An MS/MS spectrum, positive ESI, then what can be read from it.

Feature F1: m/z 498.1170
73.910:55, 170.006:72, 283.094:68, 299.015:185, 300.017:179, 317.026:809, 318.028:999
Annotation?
Tentative formulas, best first: C20H24N3O10S+, score 0.35. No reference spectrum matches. RT 3.4 min.

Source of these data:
Source: Caenorhabditis elegans
Acquired on: Q Exactive HF
Study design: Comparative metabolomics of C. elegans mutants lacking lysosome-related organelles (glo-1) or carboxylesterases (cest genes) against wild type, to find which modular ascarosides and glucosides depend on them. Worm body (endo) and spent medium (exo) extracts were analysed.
Run details: genotype: wild type (N2); method: MS2 acquisition: prm; material: spent medium (exo-metabolome)
Study: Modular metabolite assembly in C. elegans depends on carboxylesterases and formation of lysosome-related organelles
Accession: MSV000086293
